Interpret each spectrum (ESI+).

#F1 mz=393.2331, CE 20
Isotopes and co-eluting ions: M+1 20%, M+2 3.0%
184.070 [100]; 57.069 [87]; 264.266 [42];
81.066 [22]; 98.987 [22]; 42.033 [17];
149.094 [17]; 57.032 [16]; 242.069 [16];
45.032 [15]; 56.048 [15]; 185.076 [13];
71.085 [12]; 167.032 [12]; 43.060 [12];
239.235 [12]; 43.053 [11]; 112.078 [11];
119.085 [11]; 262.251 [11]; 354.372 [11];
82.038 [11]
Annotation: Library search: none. Formula: undetermined. Fragments with one fitting formula: 82.038 C3H4N3+, 71.085 C5H11+, 57.069 C4H9+, 57.032 C3H5O+, 56.048 C3H6N+, 45.032 C2H5O+, 43.053 C3H7+, 42.033 C2H4N+. Retention 14.8 min.

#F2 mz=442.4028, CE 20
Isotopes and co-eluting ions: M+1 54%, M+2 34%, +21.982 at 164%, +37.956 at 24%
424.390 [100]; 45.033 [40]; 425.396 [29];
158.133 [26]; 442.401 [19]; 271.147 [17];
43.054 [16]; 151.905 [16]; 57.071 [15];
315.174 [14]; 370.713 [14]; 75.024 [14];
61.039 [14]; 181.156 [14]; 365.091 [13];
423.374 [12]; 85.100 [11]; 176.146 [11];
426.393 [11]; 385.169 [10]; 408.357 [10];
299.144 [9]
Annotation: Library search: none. Candidate ion formulas, none certain: C30H52NO+ (score 0.92, explains 51%). The first would be C30H51NO as [M+H]+. Under C30H52NO+: peaks explained: 424.390 C30H50N+, 408.357 C29H46N+, 181.156 C12H21O+, 85.100 C6H13+, 57.071 C4H9+, 45.033 C2H5O+, 43.054 C3H7+. Neutral losses: H2O to 424.390. Retention 14.9 min.

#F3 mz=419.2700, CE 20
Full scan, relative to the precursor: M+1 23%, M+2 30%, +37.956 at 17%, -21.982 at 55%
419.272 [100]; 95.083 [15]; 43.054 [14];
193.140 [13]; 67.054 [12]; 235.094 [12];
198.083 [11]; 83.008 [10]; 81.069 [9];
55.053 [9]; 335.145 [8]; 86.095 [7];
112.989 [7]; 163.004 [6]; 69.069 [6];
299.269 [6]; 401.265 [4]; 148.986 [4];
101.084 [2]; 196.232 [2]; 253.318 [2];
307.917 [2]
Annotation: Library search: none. Formula: undetermined. Fragments with one fitting formula: 86.095 C5H12N+, 69.069 C5H9+, 55.053 C4H7+, 43.054 C3H7+. Often a marker: 86.095 (leucine or isoleucine immonium); isomers are possible. Retention 14.8 min.

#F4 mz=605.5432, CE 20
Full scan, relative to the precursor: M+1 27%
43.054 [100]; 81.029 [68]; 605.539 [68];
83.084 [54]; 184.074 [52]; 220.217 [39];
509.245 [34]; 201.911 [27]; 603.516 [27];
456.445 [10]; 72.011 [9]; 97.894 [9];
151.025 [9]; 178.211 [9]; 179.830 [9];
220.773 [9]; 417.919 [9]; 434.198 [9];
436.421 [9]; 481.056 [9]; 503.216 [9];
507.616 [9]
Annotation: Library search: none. Formula: undetermined. Fragments with one fitting formula: 83.084 C6H11+, 43.054 C3H7+. Retention 14.9 min.

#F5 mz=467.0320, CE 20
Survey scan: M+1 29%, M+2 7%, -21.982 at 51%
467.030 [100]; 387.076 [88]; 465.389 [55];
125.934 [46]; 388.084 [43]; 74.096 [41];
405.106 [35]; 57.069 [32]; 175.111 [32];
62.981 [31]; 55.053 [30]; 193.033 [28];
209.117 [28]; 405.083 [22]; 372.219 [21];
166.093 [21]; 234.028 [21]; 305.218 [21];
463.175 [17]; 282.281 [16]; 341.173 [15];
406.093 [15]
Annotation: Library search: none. Formula: undetermined. Neutral losses: SO3 to 387.076. Fragments with one fitting formula: 74.096 C4H12N+, 57.069 C4H9+, 55.053 C4H7+. Retention 14.9 min.

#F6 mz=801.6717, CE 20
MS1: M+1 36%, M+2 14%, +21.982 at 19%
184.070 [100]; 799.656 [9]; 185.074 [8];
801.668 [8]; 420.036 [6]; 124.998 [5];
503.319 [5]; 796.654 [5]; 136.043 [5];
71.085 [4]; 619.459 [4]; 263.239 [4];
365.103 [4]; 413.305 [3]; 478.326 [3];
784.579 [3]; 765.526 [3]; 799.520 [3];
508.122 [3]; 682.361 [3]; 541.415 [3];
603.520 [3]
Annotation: Likely the lipid SM 41:2;O2 (C46H91N2O6P, [M+H]+). The selected precursor is its M+2 isotope peak. Confidence 0.82. Retention 14.9 min.

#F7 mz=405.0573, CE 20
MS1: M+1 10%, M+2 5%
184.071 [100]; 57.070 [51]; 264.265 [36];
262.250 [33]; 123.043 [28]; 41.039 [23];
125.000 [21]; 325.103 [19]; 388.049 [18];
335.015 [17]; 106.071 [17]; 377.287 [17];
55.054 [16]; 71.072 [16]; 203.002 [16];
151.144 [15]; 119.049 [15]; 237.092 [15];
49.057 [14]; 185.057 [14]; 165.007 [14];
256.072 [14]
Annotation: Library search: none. Formula: undetermined. Neutral losses: SO3 to 325.103. Fragments with one fitting formula: 57.070 C4H9+, 55.054 C4H7+, 41.039 C3H5+. Retention 14.7 min.

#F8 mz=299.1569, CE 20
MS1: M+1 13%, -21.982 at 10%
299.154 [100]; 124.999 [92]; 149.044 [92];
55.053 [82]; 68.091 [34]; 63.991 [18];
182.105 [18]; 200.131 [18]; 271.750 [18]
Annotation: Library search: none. Candidate ion formulas, none certain: C14H23N2O5+ (score 0.18, explains 72%). Fragments with one fitting formula: 55.053 C4H7+. Retention 14.7 min.

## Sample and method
Organism or sample type: Homo sapiens
Mass spectrometer: Bruker TIMS tof MS
Extract: FASP filtrate
Material: urine
Sample metadata: sample source: Urine; factor: Metabolite peak Area
Data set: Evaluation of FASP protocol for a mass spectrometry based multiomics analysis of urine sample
